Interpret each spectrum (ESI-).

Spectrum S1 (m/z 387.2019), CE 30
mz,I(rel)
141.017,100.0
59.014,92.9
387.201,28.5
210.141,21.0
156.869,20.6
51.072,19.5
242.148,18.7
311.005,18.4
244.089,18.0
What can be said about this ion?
Tentative composition C19H31O8-. A better scan would help confirm this. Some main peaks are unassigned, so the spectrum may be mixed. The spectrum may be mixed. RT = 1094 s

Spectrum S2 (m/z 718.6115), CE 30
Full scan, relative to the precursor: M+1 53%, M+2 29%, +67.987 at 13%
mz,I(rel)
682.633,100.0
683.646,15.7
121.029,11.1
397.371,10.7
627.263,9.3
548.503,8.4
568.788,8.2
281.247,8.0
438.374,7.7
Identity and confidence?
Tentative composition C42H85ClNO5-. Another ion of the same compound would help confirm this. RT = 1092 s

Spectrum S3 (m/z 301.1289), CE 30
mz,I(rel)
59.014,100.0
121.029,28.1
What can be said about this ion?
Tentative composition C14H21O7-. A better scan would help confirm this. Confidence 0.88. The spectrum may be mixed. RT = 1093 s

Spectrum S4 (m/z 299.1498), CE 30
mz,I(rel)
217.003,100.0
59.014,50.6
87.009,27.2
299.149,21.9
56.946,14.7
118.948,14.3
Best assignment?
Tentative composition C15H23O6-. Another ion of the same compound would help confirm this. The spectrum may be mixed. RT = 1094 s

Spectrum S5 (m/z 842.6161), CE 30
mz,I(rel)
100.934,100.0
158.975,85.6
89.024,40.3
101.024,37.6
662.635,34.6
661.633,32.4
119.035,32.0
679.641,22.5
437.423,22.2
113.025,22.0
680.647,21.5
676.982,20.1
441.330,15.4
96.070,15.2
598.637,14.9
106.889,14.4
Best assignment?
No confident match or formula. RT = 1093 s

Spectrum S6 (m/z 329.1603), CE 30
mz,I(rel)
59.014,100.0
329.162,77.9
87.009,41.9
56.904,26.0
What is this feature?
Fragments: 87.009 C3H3O3-, 59.014 C2H3O2-. Tentative composition C16H25O7-. Confidence 0.85. The spectrum may be mixed. RT = 1094 s

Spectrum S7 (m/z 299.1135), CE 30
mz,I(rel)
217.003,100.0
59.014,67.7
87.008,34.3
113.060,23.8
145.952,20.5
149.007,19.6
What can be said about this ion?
Tentative composition C14H19O7-. A better scan would help confirm this. The spectrum may be mixed. RT = 1093 s

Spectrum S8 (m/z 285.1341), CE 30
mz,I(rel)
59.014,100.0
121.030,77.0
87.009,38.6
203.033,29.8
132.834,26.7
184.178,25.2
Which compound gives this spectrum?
Peaks explained: 121.030 C7H5O2-, 87.009 C3H3O3-, 59.014 C2H3O2-. Tentative composition C14H21O6-. Confidence 0.55. The spectrum may be mixed. RT = 1093 s

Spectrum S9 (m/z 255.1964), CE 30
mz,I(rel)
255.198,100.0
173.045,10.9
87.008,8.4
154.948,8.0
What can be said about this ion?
Tentative composition C15H27O3-. The spectrum may be mixed. RT = 1092 s

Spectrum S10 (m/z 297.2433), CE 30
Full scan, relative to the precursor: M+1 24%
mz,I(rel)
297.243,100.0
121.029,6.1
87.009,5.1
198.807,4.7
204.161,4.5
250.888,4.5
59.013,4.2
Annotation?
Tentative composition C18H33O3-. RT = 1092 s

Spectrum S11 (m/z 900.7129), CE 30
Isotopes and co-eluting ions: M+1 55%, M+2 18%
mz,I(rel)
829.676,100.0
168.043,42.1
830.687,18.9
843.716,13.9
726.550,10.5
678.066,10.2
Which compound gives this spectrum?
Likely formula C49H95NO9 ([M+CH3COO]-, ion C51H98NO11-). A better scan would help confirm this. Confidence 0.87. RT = 1093 s

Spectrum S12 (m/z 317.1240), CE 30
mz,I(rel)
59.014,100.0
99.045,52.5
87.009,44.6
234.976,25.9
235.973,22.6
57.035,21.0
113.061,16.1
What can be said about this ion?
Composition C14H21O8-; not identified further. A better scan would help confirm this. Confidence 0.93. The spectrum may be mixed. RT = 1093 s

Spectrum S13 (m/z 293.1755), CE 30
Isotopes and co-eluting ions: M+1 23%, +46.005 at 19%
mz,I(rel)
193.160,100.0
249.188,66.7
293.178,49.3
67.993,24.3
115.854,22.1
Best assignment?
Likely formula C17H26O4 ([M-H]-, ion C17H25O4-). RT = 1093 s

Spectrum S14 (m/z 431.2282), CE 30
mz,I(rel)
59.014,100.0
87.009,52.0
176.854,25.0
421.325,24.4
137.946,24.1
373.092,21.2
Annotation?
Tentative composition C21H35O9-. A better scan would help confirm this. Confidence 0.88. The spectrum may be mixed. RT = 1094 s

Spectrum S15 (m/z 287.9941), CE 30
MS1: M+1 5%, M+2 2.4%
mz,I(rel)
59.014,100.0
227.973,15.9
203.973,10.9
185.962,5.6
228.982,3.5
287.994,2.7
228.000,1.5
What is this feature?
Mass differences fit C2H4O2 to 227.973. Ranked ion formulas (unconfirmed): C8H8N3O5P2- (score 0.48, explains 84%). RT = 1094 s

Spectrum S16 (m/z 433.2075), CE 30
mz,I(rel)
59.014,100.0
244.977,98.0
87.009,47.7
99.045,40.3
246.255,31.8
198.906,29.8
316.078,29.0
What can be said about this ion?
Tentative composition C20H33O10-. A better scan would help confirm this. The spectrum may be mixed. RT = 1094 s

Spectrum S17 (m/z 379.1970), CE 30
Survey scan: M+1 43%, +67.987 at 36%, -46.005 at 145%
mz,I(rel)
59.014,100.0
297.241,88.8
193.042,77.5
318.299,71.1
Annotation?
Tentative composition C17H31O9-. Another ion of the same compound would help confirm this. Some main peaks are unassigned, so the spectrum may be mixed. RT = 1093 s

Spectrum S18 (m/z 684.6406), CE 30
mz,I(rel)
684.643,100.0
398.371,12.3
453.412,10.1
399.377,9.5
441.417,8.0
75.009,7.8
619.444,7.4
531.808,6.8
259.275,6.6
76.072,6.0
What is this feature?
Tentative composition C42H84NO5-. What was isolated is the M+2 isotope of that ion. The spectrum may be mixed. RT = 1093 s

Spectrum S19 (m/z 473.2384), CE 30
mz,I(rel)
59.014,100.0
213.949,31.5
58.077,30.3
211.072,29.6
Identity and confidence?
Tentative composition C23H37O10-. Confidence 0.54. The spectrum may be mixed. RT = 1092 s

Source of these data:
Source: Caenorhabditis elegans
MS platform: Thermo Orbitrap ID-X Tribrid
This injection: genotype: osm-8(dr170) ptr-23(dr180) double mutant; material: whole worms (day 1 adults); medium: NGM plates with OP50, 51 mM NaCl; method: negative mode lipidomics, C18; time: day 1 adult; chromatography: Reversed phase; Thermo Accucore Vanquish C18+ UHPLC (100 x 2.1mm, 1.5um)
Study: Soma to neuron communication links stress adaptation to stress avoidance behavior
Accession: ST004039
